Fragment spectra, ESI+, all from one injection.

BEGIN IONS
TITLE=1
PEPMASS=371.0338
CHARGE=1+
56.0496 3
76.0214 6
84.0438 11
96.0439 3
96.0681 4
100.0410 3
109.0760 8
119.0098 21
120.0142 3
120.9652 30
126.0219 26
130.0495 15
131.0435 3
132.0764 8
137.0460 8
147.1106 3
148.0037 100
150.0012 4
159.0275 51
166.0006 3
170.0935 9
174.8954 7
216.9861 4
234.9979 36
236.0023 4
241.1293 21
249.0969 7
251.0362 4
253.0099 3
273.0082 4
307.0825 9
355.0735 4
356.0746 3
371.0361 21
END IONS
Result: [M+Na]+ of C10H13N4O8P, probably Inosine-5'-monophosphate, O=c1nc[nH]c2c1ncn2C1OC(COP(=O)(O)O)C(O)C1O. Class: Purine nucleotides. Elutes at 0.7 min.
Annotated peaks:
84.0438: C4H6NO+
109.0760: C6H9N2+
119.0098: C5H4NaO2+
132.0764: C4H10N3O2+
137.0460: C5H5N4O+ (piece *n1cnc2c(=O)nc[nH]c21)
371.0361: C10H13N4NaO8P+ precursor
Structure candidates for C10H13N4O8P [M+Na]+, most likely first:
Inosine-5'-monophosphate, O=c1nc[nH]c2c1ncn2C1OC(COP(=O)(O)O)C(O)C1O, p=81%
inosine 3'-monophosphate, O=P(O)(O)OC1C(CO)OC(n2cnc3c(O)ncnc32)C1O, p=6%
Inosine 2'-phosphate, O=c1nc[nH]c2c1ncn2C1OC(CO)C(O)C1OP(=O)(O)O, p=5%
not listed, p=8%

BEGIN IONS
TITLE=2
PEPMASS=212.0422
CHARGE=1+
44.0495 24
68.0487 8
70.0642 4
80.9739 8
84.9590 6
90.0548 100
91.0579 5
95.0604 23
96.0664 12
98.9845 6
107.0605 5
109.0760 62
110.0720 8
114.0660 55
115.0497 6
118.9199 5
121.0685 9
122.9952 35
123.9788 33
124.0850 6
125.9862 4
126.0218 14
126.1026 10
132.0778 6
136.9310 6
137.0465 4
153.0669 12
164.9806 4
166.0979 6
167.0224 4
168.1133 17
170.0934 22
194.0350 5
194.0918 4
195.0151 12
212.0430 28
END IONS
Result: [M+H]+ of C4H10N3O5P; a weak lead is Phosphocreatine, CN(CC(=O)O)C(=N)NP(=O)(O)O or something close to it. Class: Carboxylic acids and derivatives. Elutes at 0.9 min.
Annotated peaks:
44.0495: C2H6N+
68.0487: C4H6N+
70.0642: C4H8N+
80.9739: H2O3P+
90.0548: C3H8NO2+
98.9845: H4O4P+
114.0660: C4H8N3O+
115.0497: C4H7N2O2+
123.9788: CH3NO4P+
195.0151: C4H8N2O5P+
212.0430: C4H11N3O5P+ precursor

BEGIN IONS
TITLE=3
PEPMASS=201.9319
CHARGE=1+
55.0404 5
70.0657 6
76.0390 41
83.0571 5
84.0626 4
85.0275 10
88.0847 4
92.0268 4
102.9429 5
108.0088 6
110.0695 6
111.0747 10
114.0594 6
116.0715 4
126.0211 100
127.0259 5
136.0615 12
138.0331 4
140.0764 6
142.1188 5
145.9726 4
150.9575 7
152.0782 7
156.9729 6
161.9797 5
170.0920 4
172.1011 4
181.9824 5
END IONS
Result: No confident formula. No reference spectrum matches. Elutes at 0.5 min.

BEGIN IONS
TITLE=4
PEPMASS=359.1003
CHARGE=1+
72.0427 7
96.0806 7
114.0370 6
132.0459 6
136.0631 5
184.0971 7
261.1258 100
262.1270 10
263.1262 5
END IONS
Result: [M+H]+ of C11H23N2O7PS, probably Phosphopantetheine, CC(C)(COP(=O)(O)O)C(O)C(=O)NCCC(=O)NCCS. Class: Organic phosphoric acids and derivatives. Elutes at 3.0 min.
Annotated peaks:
96.0806: C6H10N+
114.0370: C5H8NS+
184.0971: C9H14NO3+
261.1258: C11H21N2O3S+ (piece *CC(C)(C)C(O)C(=O)NCCC(=O)NCCS)
Structure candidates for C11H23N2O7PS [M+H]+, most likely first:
Phosphopantetheine, CC(C)(COP(=O)(O)O)C(O)C(=O)NCCC(=O)NCCS, p=79%
not listed, p=21%

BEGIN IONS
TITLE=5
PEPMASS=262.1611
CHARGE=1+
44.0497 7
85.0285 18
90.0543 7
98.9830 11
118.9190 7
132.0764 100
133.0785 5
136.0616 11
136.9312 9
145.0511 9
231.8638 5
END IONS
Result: No confident formula. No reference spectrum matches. Elutes at 1.2 min.

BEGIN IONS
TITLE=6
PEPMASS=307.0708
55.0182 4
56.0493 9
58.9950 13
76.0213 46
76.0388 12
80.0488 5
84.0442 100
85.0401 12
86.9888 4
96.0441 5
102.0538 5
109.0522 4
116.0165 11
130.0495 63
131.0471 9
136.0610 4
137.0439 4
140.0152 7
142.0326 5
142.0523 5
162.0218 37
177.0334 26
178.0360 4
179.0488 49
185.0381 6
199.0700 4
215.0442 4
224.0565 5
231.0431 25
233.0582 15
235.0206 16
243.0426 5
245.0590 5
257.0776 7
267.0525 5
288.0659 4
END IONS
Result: No confident formula. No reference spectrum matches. Elutes at 1.2 min.

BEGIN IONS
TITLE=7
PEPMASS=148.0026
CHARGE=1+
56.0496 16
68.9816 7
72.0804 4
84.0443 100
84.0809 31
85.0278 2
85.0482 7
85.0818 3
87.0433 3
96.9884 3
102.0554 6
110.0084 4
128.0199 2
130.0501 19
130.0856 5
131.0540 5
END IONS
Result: Ion formula probably C2H7NNaO3S+. Another ion of the same compound would help confirm this. Some main peaks are unassigned, so the spectrum may be mixed. Elutes at 0.5 min.

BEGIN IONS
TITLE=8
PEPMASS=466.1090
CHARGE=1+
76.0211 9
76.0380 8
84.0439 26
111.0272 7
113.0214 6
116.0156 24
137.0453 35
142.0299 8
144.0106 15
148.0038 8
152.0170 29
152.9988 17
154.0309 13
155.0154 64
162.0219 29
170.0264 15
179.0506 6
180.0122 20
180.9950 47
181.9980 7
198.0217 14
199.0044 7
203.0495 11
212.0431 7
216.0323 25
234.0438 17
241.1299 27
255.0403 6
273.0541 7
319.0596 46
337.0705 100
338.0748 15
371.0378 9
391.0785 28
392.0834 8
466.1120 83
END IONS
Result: C16H24N3O11S+; most likely C16H23N3O11S as [M+H]+. No structure assigned. Class: Carboxylic acids and derivatives. Elutes at 1.0 min.
Annotated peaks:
76.0211: C2H6NS+
84.0439: C4H6NO+
116.0156: C4H6NOS+
144.0106: C5H6NO2S+
152.0170: C7H6NOS+
152.9988: C5H3N3OS+•
154.0309: C7H8NOS+
155.0154: C7H7O2S+
162.0219: C5H8NO3S+
170.0264: C7H8NO2S+
180.9950: C8H5O3S+
198.0217: C8H8NO3S+
216.0323: C8H10NO4S+
241.1299: C12H19NO4+•
273.0541: C10H13N2O5S+
319.0596: C11H15N2O7S+
337.0705: C11H17N2O8S+
371.0378: C10H15N2O11S+
391.0785: C14H19N2O9S+
466.1120: C16H24N3O11S+ precursor

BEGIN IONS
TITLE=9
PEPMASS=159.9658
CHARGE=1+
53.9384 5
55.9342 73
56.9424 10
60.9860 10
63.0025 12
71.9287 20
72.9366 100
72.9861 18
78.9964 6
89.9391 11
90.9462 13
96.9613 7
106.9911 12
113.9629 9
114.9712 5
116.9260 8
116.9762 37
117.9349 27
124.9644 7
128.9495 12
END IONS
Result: Reads as inorganic or metal-containing ion. Elutes at 0.1 min.

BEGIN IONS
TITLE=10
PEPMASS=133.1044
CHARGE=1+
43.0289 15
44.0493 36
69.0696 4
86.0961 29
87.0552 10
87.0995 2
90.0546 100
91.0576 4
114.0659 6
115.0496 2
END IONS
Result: C6H14NO2+; most likely C6H13NO2 as [M+H]+. No structure assigned. Class: Carboxylic acids and derivatives. The selected precursor is its M+1 isotope peak. Elutes at 1.0 min.

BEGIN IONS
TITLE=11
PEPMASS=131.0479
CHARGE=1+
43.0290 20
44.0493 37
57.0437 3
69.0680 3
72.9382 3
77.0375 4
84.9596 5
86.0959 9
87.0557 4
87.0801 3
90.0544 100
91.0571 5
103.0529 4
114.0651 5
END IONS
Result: Ion formula probably C9H7O+. This spectrum alone may not be enough to confirm it. Some main peaks are unassigned, so the spectrum may be mixed. Elutes at 1.6 min.

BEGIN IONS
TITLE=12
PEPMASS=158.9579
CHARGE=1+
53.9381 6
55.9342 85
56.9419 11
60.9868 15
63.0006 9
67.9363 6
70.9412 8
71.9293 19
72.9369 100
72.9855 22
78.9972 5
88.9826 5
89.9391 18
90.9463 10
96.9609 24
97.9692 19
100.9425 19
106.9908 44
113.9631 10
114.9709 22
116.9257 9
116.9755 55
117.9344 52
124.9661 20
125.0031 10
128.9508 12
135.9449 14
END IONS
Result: Reads as inorganic or metal-containing ion. Elutes at 0.2 min.

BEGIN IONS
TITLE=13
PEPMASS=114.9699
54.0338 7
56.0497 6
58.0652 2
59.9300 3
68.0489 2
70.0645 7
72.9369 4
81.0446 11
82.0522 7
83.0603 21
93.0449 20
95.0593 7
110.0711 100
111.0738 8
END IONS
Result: No confident formula. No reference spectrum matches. Elutes at 1.2 min.

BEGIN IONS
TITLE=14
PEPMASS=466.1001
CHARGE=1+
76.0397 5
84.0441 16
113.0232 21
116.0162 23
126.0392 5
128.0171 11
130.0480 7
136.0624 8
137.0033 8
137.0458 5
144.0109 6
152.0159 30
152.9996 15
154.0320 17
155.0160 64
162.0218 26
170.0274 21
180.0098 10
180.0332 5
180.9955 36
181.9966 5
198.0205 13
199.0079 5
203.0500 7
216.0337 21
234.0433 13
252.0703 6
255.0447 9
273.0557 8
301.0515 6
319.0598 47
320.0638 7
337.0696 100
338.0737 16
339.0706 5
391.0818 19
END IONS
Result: No confident formula. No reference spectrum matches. Elutes at 1.6 min.

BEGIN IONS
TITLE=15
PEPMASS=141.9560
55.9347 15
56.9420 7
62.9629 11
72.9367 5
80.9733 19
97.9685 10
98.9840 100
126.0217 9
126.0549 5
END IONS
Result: Reads as inorganic or metal-containing ion. Elutes at 1.2 min.

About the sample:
Source: Mus musculus
Mass spectrometer: impact II
Preparation in this study: 10 mg tissue extracted with acetonitrile:methanol:water 2:2:1, dried, resuspended in acetonitrile-water 1:1; RP C18 UHPLC (BEH C18) on Bruker Impact II QTOF, positive mode.
Method: reversed-phase C18, positive mode, Impact II QTOF
Project: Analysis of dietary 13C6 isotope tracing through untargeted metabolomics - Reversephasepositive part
